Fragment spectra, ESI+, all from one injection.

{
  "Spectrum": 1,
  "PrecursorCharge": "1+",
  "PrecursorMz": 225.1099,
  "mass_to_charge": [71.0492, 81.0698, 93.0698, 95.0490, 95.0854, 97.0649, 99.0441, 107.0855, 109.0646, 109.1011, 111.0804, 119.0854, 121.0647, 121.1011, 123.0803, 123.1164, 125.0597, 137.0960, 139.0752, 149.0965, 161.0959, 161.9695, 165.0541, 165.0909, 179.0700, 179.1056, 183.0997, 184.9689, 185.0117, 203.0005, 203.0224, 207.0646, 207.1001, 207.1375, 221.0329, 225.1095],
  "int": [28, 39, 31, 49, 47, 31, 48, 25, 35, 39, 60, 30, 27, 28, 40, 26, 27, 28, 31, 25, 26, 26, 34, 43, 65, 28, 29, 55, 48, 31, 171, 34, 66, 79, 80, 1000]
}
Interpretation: Best ion formula, uncertain: C10H18NaO4+. This scan alone may not settle the call. It comes off at 0.8 min.

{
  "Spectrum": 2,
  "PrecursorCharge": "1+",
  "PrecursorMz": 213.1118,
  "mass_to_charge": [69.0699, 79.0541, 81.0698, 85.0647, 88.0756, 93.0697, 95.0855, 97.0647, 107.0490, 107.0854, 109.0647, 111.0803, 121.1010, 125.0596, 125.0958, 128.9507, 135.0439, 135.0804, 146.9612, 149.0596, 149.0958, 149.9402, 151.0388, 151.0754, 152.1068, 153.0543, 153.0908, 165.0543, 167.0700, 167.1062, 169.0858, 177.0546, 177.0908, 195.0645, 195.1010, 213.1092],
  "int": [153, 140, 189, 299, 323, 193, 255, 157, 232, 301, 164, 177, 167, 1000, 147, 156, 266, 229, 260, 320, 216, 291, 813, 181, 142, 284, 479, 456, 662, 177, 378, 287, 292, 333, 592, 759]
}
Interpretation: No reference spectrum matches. Formula: undetermined. Mass differences fit H2O to 195.1010, 2 H2O to 177.0908, C2H6O to 167.0700, C2H4O2 to 153.0908. Small ions: 169.0858 C9H13O3+, 125.0596 C7H9O2+, 88.0756 C4H10NO+. It comes off at 0.8 min.

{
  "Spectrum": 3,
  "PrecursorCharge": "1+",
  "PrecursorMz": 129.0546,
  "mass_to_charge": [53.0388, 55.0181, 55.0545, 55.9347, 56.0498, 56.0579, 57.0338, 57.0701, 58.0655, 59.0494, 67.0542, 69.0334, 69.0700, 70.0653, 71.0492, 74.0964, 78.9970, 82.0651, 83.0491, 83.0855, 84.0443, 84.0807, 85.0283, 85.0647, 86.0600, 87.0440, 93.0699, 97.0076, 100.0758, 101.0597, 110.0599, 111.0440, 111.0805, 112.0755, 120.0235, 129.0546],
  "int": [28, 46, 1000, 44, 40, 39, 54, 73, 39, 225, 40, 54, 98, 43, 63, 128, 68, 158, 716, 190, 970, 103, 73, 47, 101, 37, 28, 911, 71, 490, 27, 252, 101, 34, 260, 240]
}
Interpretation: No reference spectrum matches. Formula: undetermined. Mass differences fit H2O to 111.0440, CO to 101.0597, CH2O2 to 83.0491, C2H2O3 to 55.0545. Small ions: 84.0443 C4H6NO+, 83.0491 C5H7O+, 55.0545 C4H7+. Often a marker: 84.0443 (glutamate or glutamine fragment); isomers are possible. It comes off at 0.8 min.

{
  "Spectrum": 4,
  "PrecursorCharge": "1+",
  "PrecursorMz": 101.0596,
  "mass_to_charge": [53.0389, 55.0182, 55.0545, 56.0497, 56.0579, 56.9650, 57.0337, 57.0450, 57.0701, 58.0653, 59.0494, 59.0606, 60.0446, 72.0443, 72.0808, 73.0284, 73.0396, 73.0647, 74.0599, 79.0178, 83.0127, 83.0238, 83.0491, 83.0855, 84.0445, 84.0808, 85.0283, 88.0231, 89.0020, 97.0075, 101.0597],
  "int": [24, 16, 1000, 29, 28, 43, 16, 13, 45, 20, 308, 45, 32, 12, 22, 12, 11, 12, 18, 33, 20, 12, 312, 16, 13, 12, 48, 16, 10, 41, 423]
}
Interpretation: Fragments: 85.0283 C4H5O2+, 83.0491 C5H7O+, 59.0494 C3H7O+, 55.0545 C4H7+. [M+H]+ of C5H8O2; probably 5-valerolactone, O=C1CCCCO1 or a near isomer. Likely class: Lactones. It comes off at 0.8 min.
Possible structures for C5H8O2 [M+H]+ (probability): 5-valerolactone, O=C1CCCCO1 0.49 | Gamma-Valerolactone, CC1CCC(=O)O1 0.04 | something else 0.47

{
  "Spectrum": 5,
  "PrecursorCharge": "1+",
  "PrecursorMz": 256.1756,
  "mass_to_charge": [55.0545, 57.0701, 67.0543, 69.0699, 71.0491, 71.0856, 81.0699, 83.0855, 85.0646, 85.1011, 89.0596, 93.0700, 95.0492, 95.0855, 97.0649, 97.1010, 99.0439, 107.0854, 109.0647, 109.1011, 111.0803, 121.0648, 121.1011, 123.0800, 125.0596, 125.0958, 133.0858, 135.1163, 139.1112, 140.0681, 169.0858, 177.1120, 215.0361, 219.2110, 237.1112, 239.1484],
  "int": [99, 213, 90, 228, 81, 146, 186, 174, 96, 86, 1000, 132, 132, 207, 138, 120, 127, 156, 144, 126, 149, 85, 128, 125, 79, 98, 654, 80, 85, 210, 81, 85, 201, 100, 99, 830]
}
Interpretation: Fragment formulas: 239.1484 C10H23O6+, 133.0858 C6H13O3+, 95.0855 C7H11+, 89.0596 C4H9O2+, 69.0699 C5H9+, 57.0701 C4H9+. [M+NH4]+ of C10H22O6; best candidate, uncertain: pentaethylene glycol, OCCOCCOCCOCCOCCO. It comes off at 0.8 min.
Possible structures for C10H22O6 [M+NH4]+ (probability): pentaethylene glycol, OCCOCCOCCOCCOCCO 0.61 | something else 0.39

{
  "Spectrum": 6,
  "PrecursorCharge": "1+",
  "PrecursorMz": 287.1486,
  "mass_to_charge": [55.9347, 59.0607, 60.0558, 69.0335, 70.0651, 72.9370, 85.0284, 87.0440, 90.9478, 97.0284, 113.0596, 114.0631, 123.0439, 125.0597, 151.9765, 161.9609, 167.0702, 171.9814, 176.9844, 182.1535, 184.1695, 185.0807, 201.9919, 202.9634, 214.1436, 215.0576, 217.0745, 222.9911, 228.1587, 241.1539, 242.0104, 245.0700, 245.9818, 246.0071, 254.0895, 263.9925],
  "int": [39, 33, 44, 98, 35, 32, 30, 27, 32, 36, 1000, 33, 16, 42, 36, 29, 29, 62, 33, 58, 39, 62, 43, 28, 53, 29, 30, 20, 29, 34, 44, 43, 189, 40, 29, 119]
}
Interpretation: Fragment formulas: 185.0807 C9H13O4+, 125.0597 C7H9O2+, 113.0596 C6H9O2+, 69.0335 C4H5O+. Ion C14H23O6+, likely [M+H]+ of C14H22O6; structure open. It comes off at 0.8 min.
Possible structures for C14H22O6 [M+H]+ (probability): C=C(C)C(=O)OCCOCCOCCOC(=O)C(=C)C 0.44 | something else 0.56

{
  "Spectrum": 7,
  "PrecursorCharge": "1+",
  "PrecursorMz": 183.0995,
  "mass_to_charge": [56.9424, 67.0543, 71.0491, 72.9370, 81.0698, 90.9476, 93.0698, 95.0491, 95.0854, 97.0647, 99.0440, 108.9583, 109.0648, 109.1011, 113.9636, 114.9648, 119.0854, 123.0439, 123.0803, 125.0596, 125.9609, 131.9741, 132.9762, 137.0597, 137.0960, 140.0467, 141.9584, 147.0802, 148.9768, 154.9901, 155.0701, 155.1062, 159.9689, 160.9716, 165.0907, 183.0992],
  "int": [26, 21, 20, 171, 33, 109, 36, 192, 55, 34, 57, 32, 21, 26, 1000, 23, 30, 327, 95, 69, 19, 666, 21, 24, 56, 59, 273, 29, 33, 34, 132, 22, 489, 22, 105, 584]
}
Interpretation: Best ion formula, uncertain: C6H11N6O+. This scan alone may not settle the call. Some main peaks are unassigned, so the spectrum may be mixed. It comes off at 0.8 min.

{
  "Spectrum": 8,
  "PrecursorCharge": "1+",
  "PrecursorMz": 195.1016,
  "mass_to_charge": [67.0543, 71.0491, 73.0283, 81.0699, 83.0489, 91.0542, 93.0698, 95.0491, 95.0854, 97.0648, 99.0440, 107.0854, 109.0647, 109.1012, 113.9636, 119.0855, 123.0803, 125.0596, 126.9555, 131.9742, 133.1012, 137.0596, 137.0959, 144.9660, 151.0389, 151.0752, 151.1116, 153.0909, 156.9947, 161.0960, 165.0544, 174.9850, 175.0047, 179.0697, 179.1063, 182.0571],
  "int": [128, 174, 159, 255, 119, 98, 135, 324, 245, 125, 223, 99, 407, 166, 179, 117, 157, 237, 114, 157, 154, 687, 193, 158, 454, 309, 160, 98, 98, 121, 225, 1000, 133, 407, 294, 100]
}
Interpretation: Fragments: 151.0389 C8H7O3+, 137.0596 C8H9O2+. Ion formula C11H15O3+; adduct and structure open. It comes off at 0.8 min.

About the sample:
Source given for the study: built environment
Instrument: Q Exactive
Sample metadata: material: plastic surface swab; surface location: water_fountain; setting: research building; extract: 50% ethanol; method: C18 positive ESI Q Exactive Plus
Title: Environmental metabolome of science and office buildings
